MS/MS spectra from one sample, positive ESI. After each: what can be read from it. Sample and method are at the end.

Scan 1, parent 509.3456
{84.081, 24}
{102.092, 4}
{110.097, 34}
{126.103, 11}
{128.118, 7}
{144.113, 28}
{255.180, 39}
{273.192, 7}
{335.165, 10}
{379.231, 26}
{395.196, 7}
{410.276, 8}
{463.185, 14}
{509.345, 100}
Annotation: Ion formula probably C25H45N6O5+. This scan alone may not settle the call. Confidence 0.75. RT 233 s.

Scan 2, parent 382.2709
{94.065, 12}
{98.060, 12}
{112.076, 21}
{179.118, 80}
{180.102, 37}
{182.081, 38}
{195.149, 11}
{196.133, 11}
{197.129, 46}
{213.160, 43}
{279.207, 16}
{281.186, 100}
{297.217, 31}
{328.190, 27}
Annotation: Main product ions: 281.186 C15H25N2O3+, 179.118 C10H15N2O+. Likely formula C20H35N3O4 ([M+H]+, ion C20H36N3O4+). Confidence 0.82. RT 233 s.
Ranked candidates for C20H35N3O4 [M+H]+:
  CCN(CC)C(=O)C1CCCC(NC(=O)C2CCOCC2)CN(C)C(=O)C1 0.09
  CC(=O)N1CCN(CCC2CN(C(=O)C(C)(C)C)CCC2CC(=O)O)CC1 0.07
  other 0.84

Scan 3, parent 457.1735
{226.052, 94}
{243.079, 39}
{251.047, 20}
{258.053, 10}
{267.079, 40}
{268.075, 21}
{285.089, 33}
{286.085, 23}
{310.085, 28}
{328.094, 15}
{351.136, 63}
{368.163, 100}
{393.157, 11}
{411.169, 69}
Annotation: Reads as iron adduct ion (FeC17H37O10+). Confidence 0.72. RT 234 s.

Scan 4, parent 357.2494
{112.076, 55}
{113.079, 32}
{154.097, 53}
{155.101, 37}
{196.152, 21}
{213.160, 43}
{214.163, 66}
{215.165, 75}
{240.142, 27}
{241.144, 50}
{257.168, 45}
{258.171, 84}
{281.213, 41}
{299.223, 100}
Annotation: Likely formula C17H32N4O4 ([M+H]+, ion C17H33N4O4+). This scan alone may not settle the call. Confidence 0.70. RT 235 s.

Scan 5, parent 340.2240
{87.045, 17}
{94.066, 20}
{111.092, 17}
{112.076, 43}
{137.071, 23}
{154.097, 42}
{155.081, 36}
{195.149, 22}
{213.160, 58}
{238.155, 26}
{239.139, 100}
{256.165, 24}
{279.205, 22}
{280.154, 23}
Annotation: Fragments: 239.139 C12H19N2O3+, 213.160 C11H21N2O2+, 154.097 C7H12N3O+, 112.076 C6H10NO+. Likely formula C17H29N3O4 ([M+H]+, ion C17H30N3O4+). Confidence 0.85. RT 235 s.

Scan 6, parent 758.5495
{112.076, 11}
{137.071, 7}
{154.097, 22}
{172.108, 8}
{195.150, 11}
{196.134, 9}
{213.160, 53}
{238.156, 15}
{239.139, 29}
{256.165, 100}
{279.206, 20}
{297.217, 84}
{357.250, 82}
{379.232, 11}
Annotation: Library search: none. Formula: undetermined. Low-mass fragments fit 154.097 C7H12N3O+, 112.076 C6H10NO+. RT 238 s.

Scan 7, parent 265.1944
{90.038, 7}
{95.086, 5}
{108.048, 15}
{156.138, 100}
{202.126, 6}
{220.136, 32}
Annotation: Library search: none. Ranked ion formulas (unconfirmed): C12H29N2O2S+ (100% of fragment height). Top candidate: [M+H]+ of C12H28N2O2S. If C12H29N2O2S+: fragment formulas: 220.136 C10H22NO2S+, 156.138 C9H18NO+, 108.048 C3H10NOS+. Mass differences fit C2H7N to 220.136. RT 239 s.

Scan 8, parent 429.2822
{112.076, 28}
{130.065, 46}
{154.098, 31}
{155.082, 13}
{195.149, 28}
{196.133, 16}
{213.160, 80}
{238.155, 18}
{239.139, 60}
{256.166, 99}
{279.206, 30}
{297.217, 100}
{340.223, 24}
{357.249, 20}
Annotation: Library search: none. Formula: undetermined. Low-mass fragments fit 130.065 C9H8N+. Commonly read as 130.065 (indole methylene), though other structures fit. RT 240 s.

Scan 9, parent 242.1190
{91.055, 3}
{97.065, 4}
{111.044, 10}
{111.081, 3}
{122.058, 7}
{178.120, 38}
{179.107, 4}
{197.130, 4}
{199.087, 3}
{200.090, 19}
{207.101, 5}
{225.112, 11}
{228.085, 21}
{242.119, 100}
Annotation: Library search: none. Formula: undetermined. Low-mass fragments fit 97.065 C6H9O+, 91.055 C7H7+. RT 241 s.

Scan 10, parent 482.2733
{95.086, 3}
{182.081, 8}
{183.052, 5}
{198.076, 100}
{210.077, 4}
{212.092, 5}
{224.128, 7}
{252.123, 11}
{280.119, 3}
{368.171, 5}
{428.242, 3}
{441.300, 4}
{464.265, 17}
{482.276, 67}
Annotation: Ion formula probably C25H40NO8+. This ion alone may not settle the call. Confidence 0.52. RT 241 s.

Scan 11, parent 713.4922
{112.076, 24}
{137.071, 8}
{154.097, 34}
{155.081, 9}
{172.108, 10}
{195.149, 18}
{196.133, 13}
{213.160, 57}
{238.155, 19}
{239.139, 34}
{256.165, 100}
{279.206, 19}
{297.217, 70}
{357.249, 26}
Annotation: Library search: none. Formula: undetermined. Low-mass fragments fit 172.108 C7H14N3O2+, 154.097 C7H12N3O+. RT 243 s.

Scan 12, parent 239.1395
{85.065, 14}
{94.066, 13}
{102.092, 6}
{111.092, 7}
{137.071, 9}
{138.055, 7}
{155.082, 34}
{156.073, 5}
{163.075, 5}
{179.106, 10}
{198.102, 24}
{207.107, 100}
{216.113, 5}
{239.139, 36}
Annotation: Ion formula probably C12H19N2O3+. This scan alone may not settle the call. Some main peaks are unassigned, so the spectrum may be mixed. RT 243 s.

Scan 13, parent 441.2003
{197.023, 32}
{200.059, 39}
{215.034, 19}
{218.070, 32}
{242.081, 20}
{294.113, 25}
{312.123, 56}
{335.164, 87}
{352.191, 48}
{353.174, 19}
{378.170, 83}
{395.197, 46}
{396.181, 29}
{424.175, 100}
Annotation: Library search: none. Ranked ion formulas (unconfirmed): C24H29N2O6+ (100% of fragment height). Mass differences fit NH3 to 424.175, CH3NO to 396.181, CH2O2 to 395.197. RT 244 s.

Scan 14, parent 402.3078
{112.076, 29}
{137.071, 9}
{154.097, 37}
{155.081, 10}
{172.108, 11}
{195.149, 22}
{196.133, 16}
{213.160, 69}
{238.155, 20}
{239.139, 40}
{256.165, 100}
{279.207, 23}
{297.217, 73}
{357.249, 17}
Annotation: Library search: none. Formula: undetermined. Mass differences fit C2H7N to 357.249. Low-mass fragments fit 172.108 C7H14N3O2+, 154.097 C7H12N3O+. RT 250 s.

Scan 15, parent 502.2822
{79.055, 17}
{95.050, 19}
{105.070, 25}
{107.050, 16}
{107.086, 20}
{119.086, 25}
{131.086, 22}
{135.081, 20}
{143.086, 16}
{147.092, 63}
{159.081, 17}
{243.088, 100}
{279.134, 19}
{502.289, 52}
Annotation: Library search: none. Ranked ion formulas (unconfirmed): C29H36N5O3+ (100% of fragment height). Low-mass fragments fit 147.092 C9H11N2+, 131.086 C10H11+, 119.086 C9H11+, 107.086 C8H11+, 107.050 C7H7O+, 105.070 C8H9+, 95.050 C6H7O+, 79.055 C6H7+. RT 252 s.

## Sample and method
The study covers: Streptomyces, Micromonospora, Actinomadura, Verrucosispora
MS platform: Q Exactive
Study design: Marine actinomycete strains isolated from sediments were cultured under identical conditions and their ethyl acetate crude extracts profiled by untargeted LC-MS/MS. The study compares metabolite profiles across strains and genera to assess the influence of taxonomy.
Material: bacterial culture crude extract
Extract: ethyl acetate
Method: Q Exactive, C18, positive mode
Time: 7 days
Strain: PTE-034
Medium: medium A1
Title: Bacterial extracts from Spur Estremadura
